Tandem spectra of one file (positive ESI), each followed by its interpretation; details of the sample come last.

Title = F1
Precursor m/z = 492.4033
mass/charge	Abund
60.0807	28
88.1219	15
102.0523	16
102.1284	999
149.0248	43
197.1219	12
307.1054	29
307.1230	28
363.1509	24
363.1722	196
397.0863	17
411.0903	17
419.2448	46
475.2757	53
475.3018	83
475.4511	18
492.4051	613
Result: Small ions: 102.1284 C6H16N+. Ranked ion formulas (unconfirmed): C30H54NO4+ 0.10. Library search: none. Observed at 7.4 min.

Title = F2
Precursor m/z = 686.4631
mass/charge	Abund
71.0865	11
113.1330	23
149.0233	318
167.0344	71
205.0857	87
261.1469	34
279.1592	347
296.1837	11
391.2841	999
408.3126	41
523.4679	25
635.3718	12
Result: Ranked ion formulas (unconfirmed): C40H64NO8+ 0.39. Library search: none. Observed at 7.5 min.

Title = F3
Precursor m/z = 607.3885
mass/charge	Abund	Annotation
327.0629	10
327.0823	26
383.1387	64	C22H24O4P+
439.2037	164	C26H32O4P+ (C12H24 lost)
439.2303	8
495.2654	512	C30H40O4P+ (C8H16 lost)
547.5132	13
551.3276	384	C34H48O4P+ (C4H8 lost)
551.3557	59
607.3877	999	precursor
Result: Likely formula C38H55O4P ([M+H]+, ion C38H56O4P+). (p = 0.86). Observed at 7.6 min.
Ranked candidates for C38H55O4P [M+H]+: 0.16 CC(C)(C)c1ccc(OP(=O)(Oc2ccc(C(C)(C)C)cc2C(C)(C)C)Oc2ccc(C(C)(C)C)cc2C(C)(C)C)cc1 (in silico); 0.04 (2-tert-butylphenyl) bis(2,4-ditert-butylphenyl) phosphate, CC(C)(C)c1ccc(OP(=O)(Oc2ccccc2C(C)(C)C)Oc2ccc(C(C)(C)C)cc2C(C)(C)C)c(C(C)(C)C)c1; 0.80 not listed

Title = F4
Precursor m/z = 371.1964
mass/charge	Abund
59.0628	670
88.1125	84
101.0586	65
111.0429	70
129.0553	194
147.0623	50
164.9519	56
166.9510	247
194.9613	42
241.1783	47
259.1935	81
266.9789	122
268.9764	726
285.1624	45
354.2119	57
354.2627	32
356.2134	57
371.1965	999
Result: Small ions: 129.0553 C6H9O3+, 88.1125 C5H14N+. Formula: undetermined. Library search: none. Observed at 7.8 min.

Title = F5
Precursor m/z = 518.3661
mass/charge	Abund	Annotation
88.1128	14
97.1017	7
159.0650	309	C7H11O4+
265.2478	45
301.1340	12
381.3004	601	C23H41O4+ (C4H11NO4 lost)
441.3194	183	C25H45O6+ (C2H7NO2 lost)
483.2981	15
483.3710	119
501.3300	57
501.3505	89
518.3706	999	precursor
Result: Tentatively 2,3-diacetyloxypropyl 12-acetyloxyoctadecanoate, CCCCCCC(CCCCCCCCCCC(=O)OCC(COC(C)=O)OC(C)=O)OC(C)=O or a related isomer (C27H48O8, [M+NH4]+). (p = 0.52). Observed at 8.8 min.
Ranked candidates for C27H48O8 [M+NH4]+: 0.39 2,3-diacetyloxypropyl 12-acetyloxyoctadecanoate, CCCCCCC(CCCCCCCCCCC(=O)OCC(COC(C)=O)OC(C)=O)OC(C)=O; 0.07 1,3-diacetyloxypropan-2-yl 12-acetyloxyoctadecanoate, CCCCCCC(CCCCCCCCCCC(=O)OC(COC(C)=O)COC(C)=O)OC(C)=O; 0.04 2,3-diacetyloxypropyl 10-acetyloxyoctadecanoate, CCCCCCCCC(CCCCCCCCC(=O)OCC(COC(C)=O)OC(C)=O)OC(C)=O; 0.50 not listed

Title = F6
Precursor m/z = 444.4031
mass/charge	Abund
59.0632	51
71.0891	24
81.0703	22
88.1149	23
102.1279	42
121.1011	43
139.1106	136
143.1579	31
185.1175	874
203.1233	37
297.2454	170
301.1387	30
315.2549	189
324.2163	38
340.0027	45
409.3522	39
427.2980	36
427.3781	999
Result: Mass differences fit NH3 to 427.3781. Ranked ion formulas (unconfirmed): C26H54NO4+ 0.84. The first would be C26H50O4 as [M+NH4]+. Assuming C26H54NO4+: fragments: 427.3781 C26H51O4+, 315.2549 C18H35O4+, 185.1175 C10H17O3+, 121.1011 C9H13+. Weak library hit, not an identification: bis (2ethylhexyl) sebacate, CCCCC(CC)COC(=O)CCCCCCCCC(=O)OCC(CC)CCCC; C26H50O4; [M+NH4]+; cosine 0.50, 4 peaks. Observed at 8.9 min.

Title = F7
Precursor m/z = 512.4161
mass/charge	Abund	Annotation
89.0607	71	C4H9O2+
133.0854	82	C6H13O3+
177.1112	47	C8H17O4+
217.1194	14
234.1288	24
256.2616	124
274.2792	13
283.1678	12
283.2576	20
283.2679	92
293.2025	20
311.2910	21
327.2029	362	C14H31O8+ (C12H27N lost)
477.2154	62
495.2282	11
495.3677	18
495.3870	74	C26H55O8+ (NH3 lost)
512.4192	999	precursor
Result: Best ion formula, uncertain: C26H58NO8+. The call may need more than this one scan. (p = 0.63). Observed at 9.2 min.
Ranked candidates for C26H54O8 [M+NH4]+: 0.33 Dodecylheptaglycol, CCCCCCCCCCCCOCCOCCOCCOCCOCCOCCOCCO; 0.67 not listed

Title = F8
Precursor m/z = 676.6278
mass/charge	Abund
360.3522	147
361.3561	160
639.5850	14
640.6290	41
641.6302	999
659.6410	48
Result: Likely inorganic or metal-containing ion. (p = 0.80). Observed at 9.2 min.

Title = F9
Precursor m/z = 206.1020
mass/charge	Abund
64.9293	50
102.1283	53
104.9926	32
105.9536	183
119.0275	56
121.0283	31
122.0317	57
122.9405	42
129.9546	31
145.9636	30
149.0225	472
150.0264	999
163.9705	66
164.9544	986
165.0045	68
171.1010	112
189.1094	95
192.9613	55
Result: Best ion formula, uncertain: C8H16NO5+. The call may need more than this one scan. Much of the strong signal is not assigned to this ion. Observed at 9.6 min.

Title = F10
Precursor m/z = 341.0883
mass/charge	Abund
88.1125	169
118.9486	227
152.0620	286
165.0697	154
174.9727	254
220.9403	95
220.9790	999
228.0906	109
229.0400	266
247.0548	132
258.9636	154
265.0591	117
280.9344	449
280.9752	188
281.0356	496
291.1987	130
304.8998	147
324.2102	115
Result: Small ions: 88.1125 C5H14N+. Formula: undetermined. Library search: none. Observed at 9.9 min.

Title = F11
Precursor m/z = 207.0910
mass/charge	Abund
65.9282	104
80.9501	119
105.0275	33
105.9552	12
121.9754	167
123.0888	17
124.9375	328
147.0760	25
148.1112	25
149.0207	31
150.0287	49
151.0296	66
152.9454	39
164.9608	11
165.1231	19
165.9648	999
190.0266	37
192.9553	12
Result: Likely inorganic or metal-containing ion. (p = 0.80). Observed at 10.1 min.

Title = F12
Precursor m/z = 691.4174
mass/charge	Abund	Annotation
301.1400	312	C16H22NaO4+
413.2657	999	C24H38NaO4+
691.4158	342	precursor
Result: Best ion formula, uncertain: C40H60NaO8+. (p = 0.84). Observed at 10.1 min.

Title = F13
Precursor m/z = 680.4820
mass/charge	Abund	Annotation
383.1341	12
439.2020	34
495.2675	156	C30H40O4P+ (C12H27N lost)
551.3313	197	C34H48O4P+ (C8H19N lost)
607.3900	329	C38H56O4P+ (C4H11N lost)
663.4499	999	C42H64O4P+ (NH3 lost)
680.4783	174	precursor
Result: Likely Tris(2,4-di-tert-butylphenyl)phosphate, CC(C)(C)c1ccc(OP(=O)(Oc2ccc(C(C)(C)C)cc2C(C)(C)C)Oc2ccc(C(C)(C)C)cc2C(C)(C)C)c(C(C)(C)C)c1 or a close isomer (C42H63O4P, [M+NH4]+). Class: Organic phosphoric acids and derivatives. (p = 0.78). Observed at 10.7 min.
Ranked candidates for C42H63O4P [M+NH4]+: 0.36 Tris(2,4-di-tert-butylphenyl)phosphate, CC(C)(C)c1ccc(OP(=O)(Oc2ccc(C(C)(C)C)cc2C(C)(C)C)Oc2ccc(C(C)(C)C)cc2C(C)(C)C)c(C(C)(C)C)c1; 0.04 tris(3,5-ditert-butylphenyl) phosphate, CC(C)(C)c1cc(OP(=O)(Oc2cc(C(C)(C)C)cc(C(C)(C)C)c2)Oc2cc(C(C)(C)C)cc(C(C)(C)C)c2)cc(C(C)(C)C)c1; 0.60 not listed

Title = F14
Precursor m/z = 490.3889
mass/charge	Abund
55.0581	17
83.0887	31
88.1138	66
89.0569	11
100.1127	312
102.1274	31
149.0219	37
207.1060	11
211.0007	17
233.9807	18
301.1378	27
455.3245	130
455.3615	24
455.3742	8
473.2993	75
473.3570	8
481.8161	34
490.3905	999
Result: Best ion formula, uncertain: C30H52NO4+. Observed at 10.8 min.

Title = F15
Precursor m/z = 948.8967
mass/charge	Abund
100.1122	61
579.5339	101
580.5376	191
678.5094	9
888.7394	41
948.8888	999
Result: The ion is C60H118NO6+. This scan alone may not settle the call. Observed at 10.9 min.

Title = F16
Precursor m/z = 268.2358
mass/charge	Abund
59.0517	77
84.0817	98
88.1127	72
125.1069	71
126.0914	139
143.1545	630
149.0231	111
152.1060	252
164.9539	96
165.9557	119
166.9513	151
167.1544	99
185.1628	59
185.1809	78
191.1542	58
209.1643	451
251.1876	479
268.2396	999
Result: Small ions: 143.1545 C8H19N2+, 88.1127 C5H14N+. Formula: undetermined. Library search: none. Observed at 11.1 min.

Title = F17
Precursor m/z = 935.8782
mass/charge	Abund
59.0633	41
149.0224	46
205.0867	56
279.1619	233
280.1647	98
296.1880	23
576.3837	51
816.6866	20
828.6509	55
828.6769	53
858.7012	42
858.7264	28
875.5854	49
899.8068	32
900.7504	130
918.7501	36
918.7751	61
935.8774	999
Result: Best ion formula, uncertain: C58H115N2O6+. This ion alone may not settle the call. Observed at 11.2 min.

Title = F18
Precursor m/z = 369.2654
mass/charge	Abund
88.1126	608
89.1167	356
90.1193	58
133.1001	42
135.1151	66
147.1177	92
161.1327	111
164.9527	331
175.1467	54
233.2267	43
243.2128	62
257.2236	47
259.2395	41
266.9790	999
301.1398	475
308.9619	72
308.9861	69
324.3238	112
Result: Small ions: 161.1327 C12H17+, 147.1177 C11H15+, 88.1126 C5H14N+. Formula: undetermined. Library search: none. Observed at 11.6 min.

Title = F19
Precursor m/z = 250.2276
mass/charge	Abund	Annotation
83.0622	14
84.0819	17
88.1120	15
107.0588	17
123.0783	21
124.0868	284	C6H10N3+ (C9H18 lost)
125.1070	18
132.1385	18
148.9429	41
164.1178	12
166.1335	473	C9H16N3+ (C6H12 lost)
167.1539	54	C10H19N2+ (C5H9N lost)
208.1806	523	C12H22N3+ (C3H6 lost)
208.9422	15
215.1255	20
233.1110	13
233.1756	20
250.2274	999	precursor
Result: Likely formula C15H27N3 ([M+H]+, ion C15H28N3+). (p = 0.86). Observed at 11.9 min.

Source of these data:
Material: lipid standards
Run type: standard
Method: QTOF positive mode
Project: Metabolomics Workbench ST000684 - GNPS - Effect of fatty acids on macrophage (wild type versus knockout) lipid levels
